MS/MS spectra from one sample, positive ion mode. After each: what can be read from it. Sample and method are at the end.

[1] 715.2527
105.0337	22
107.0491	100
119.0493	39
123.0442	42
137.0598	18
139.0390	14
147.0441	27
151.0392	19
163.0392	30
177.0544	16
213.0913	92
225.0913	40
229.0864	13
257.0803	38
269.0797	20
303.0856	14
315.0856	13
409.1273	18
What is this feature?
Tentative composition C43H39O10+. RT = 275 s.
Annotated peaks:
- 105.0337 C7H5O+
- 107.0491 C7H7O+
- 119.0493 C8H7O+
- 123.0442 C7H7O2+
- 137.0598 C8H9O2+
- 139.0390 C7H7O3+
- 151.0392 C8H7O3+
- 163.0392 C9H7O3+
- 177.0544 C10H9O3+
- 213.0913 C14H13O2+
- 225.0913 C15H13O2+
- 229.0864 C14H13O3+
- 257.0803 C15H13O4+
- 269.0797 C16H13O4+
- 303.0856 C16H15O6+
- 315.0856 C17H15O6+
- 409.1273 C23H21O7+

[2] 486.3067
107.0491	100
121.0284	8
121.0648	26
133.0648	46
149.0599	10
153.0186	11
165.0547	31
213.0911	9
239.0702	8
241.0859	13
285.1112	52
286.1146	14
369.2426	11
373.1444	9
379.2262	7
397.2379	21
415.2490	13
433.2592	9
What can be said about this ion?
No confident match or formula. RT = 276 s

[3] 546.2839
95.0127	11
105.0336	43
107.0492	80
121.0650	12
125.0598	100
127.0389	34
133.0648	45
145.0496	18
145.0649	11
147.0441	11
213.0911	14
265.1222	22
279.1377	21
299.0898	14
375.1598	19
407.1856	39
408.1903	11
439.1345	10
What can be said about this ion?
By mass alone: 95.0127 C5H3O2+. Formula candidates: C33H40NO6+, score 0.19. RT = 280 s

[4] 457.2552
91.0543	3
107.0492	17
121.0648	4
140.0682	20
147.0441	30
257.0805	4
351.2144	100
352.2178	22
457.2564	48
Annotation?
Tentative composition C25H38NaO6+. The call may need more than this one scan. RT = 281 s.
Annotated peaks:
- 107.0492 C7H7O+
- 121.0648 C8H9O+
- 457.2564 C25H38NaO6+ precursor

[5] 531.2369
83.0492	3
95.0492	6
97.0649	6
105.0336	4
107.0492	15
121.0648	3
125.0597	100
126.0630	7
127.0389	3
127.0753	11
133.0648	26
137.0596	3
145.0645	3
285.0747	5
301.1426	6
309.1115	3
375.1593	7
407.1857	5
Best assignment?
Formula candidates: C32H35O7+, score 0.20. RT = 281 s

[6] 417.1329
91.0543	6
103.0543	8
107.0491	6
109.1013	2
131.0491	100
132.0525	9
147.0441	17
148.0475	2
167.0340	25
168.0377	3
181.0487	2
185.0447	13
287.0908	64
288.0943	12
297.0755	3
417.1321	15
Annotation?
Tentative composition C25H21O6+. RT = 282 s.
Annotated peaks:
- 91.0543 C7H7+
- 103.0543 C8H7+
- 107.0491 C7H7O+
- 131.0491 C9H7O+
- 167.0340 C8H7O4+
- 185.0447 C8H9O5+
- 287.0908 C16H15O5+
- 417.1321 C25H21O6+ precursor
Candidates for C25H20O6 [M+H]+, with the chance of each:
- O=C(C=Cc1ccccc1)Oc1ccc2c(c1)OCC1(O)Cc3cc(O)c(O)cc3C21 (0.07)
- COc1ccc(C(=O)C=Cc2ccc(O)c(OC(=O)C=Cc3ccccc3)c2)c(O)c1 (0.04)
- none of these (0.89)

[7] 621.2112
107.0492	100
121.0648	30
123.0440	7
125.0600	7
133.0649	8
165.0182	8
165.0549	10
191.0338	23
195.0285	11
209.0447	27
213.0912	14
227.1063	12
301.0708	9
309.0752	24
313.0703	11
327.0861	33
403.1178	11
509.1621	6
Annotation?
Tentative composition C28H38NaO14+. The call may need more than this one scan. RT = 282 s.
Annotated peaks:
- 107.0492 C7H7O+
- 121.0648 C8H9O+
- 123.0440 C7H7O2+
- 125.0600 C7H9O2+
- 133.0649 C9H9O+
- 165.0182 C8H5O4+
- 165.0549 C9H9O3+
- 191.0338 C10H7O4+
- 195.0285 C9H7O5+
- 209.0447 C10H9O5+
- 213.0912 C14H13O2+
- 227.1063 C15H15O2+
- 301.0708 C16H13O6+

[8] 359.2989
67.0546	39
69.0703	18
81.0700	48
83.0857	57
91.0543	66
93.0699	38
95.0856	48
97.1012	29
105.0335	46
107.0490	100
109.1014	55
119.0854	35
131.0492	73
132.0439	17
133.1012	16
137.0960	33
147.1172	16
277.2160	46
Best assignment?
By mass alone: 147.1172 C11H15+, 133.1012 C10H13+, 119.0854 C9H11+, 109.1014 C8H13+, 97.1012 C7H13+, 95.0856 C7H11+, 93.0699 C7H9+, 91.0543 C7H7+, 83.0857 C6H11+, 81.0700 C6H9+, 69.0703 C5H9+, 67.0546 C5H7+. RT = 282 s

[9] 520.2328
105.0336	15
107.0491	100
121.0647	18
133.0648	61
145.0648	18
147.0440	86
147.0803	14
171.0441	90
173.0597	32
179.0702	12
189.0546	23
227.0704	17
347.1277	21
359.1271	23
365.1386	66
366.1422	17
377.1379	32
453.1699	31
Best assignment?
Tentative composition C30H34NO7+. RT = 283 s.
Annotated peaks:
- 105.0336 C7H5O+
- 107.0491 C7H7O+
- 121.0647 C8H9O+
- 133.0648 C9H9O+
- 145.0648 C10H9O+
- 147.0803 C10H11O+
- 171.0441 C11H7O2+
- 173.0597 C11H9O2+
- 179.0702 C10H11O3+
- 189.0546 C11H9O3+
- 227.0704 C14H11O3+
- 347.1277 C22H19O4+
- 359.1271 C23H19O4+
- 365.1386 C22H21O5+
- 377.1379 C23H21O5+
- 453.1699 C29H25O5+ loss of CH9NO2

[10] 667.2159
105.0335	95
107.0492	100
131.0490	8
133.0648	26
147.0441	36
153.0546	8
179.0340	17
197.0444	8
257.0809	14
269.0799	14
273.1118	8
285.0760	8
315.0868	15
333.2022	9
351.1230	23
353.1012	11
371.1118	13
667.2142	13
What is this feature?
Formula candidates: C38H35O11+, score 0.18. RT = 283 s

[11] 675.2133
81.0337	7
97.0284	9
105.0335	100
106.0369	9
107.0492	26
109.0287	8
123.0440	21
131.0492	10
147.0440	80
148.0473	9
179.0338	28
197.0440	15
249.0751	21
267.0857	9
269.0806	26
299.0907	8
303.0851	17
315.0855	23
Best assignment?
Tentative composition C29H39O18+. RT = 283 s.
Annotated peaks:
- 81.0337 C5H5O+
- 97.0284 C5H5O2+
- 105.0335 C7H5O+
- 107.0492 C7H7O+
- 109.0287 C6H5O2+
- 123.0440 C7H7O2+
- 131.0492 C9H7O+
- 179.0338 C9H7O4+
- 197.0440 C9H9O5+
- 249.0751 C13H13O5+
- 267.0857 C13H15O6+
- 269.0806 C16H13O4+
- 299.0907 C17H15O5+
- 303.0851 C16H15O6+
- 315.0855 C17H15O6+

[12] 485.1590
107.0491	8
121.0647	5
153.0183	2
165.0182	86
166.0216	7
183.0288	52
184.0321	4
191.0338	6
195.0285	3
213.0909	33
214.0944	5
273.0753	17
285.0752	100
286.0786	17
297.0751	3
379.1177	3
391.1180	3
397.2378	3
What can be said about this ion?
Tentative composition C29H25O7+. RT = 283 s.
Annotated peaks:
- 107.0491 C7H7O+
- 121.0647 C8H9O+
- 165.0182 C8H5O4+
- 183.0288 C8H7O5+
- 191.0338 C10H7O4+
- 213.0909 C14H13O2+
- 273.0753 C15H13O5+
- 285.0752 C16H13O5+

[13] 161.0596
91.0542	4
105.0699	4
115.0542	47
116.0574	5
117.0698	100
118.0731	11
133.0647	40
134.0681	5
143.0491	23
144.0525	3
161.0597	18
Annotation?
C10H9O2+; most likely C10H8O2 as [M+H]+. No structure assigned. RT = 284 s.
Annotated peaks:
- 91.0542 C7H7+ loss of C3H2O2
- 115.0542 C9H7+ loss of CH2O2
- 117.0698 C9H9+ loss of CO2
- 133.0647 C9H9O+ loss of CO
- 143.0491 C10H7O+ loss of H2O
- 161.0597 C10H9O2+ precursor

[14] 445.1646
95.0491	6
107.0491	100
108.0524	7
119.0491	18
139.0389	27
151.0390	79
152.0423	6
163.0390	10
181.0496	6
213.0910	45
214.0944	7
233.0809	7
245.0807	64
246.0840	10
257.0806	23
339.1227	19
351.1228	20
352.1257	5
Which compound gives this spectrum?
Tentative composition C27H25O6+. RT = 284 s.
Annotated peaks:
- 95.0491 C6H7O+
- 107.0491 C7H7O+
- 119.0491 C8H7O+
- 139.0389 C7H7O3+
- 151.0390 C8H7O3+
- 163.0390 C9H7O3+
- 181.0496 C9H9O4+
- 213.0910 C14H13O2+
- 233.0809 C13H13O4+
- 245.0807 C14H13O4+
- 257.0806 C15H13O4+
- 339.1227 C20H19O5+
- 351.1228 C21H19O5+ loss of C6H6O
Candidates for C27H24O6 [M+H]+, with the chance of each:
- 2,4,6-tris[(4-hydroxyphenyl)methyl]benzene-1,3,5-triol, Oc1ccc(Cc2c(O)c(Cc3ccc(O)cc3)c(O)c(Cc3ccc(O)cc3)c2O)cc1 (0.14)
- 3-[[2,3-bis[(3-hydroxyphenyl)methoxy]phenoxy]methyl]phenol, Oc1cccc(COc2cccc(OCc3cccc(O)c3)c2OCc2cccc(O)c2)c1 (0.05)
- Oc1ccc(Cc2cc(Cc3cc(Cc4ccc(O)cc4)c(O)cc3O)c(O)cc2O)cc1 (0.03)
- 4-[[2,3-bis[(4-hydroxyphenyl)methoxy]phenoxy]methyl]phenol, Oc1ccc(COc2cccc(OCc3ccc(O)cc3)c2OCc2ccc(O)cc2)cc1 (0.03)
- 3-[[3,4-bis[(3-hydroxyphenyl)methoxy]phenoxy]methyl]phenol, Oc1cccc(COc2ccc(OCc3cccc(O)c3)c(OCc3cccc(O)c3)c2)c1 (0.03)
- none of these (0.72)

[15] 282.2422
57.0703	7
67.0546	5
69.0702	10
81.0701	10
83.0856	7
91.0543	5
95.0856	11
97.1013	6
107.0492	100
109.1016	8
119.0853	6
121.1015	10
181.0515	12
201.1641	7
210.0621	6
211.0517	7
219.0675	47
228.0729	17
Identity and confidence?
Tentative composition C17H32NO2+. RT = 285 s.
Annotated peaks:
- 57.0703 C4H9+
- 67.0546 C5H7+
- 69.0702 C5H9+
- 81.0701 C6H9+
- 83.0856 C6H11+
- 91.0543 C7H7+
- 95.0856 C7H11+
- 97.1013 C7H13+
- 107.0492 C7H7O+
- 109.1016 C8H13+
- 119.0853 C9H11+
- 121.1015 C9H13+
- 201.1641 C15H21+ loss of C2H11NO2

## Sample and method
Organism or sample type: Mus musculus
Mass spectrometer: Q Exactive
Study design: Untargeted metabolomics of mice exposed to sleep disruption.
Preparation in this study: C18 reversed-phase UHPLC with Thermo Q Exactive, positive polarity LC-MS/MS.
Treatment: sleep disruption (group not specified)
Method: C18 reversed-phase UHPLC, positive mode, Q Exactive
Strain: C57BL/6N
Dataset: ONR MouseStudy
Tags: Sleep disruption
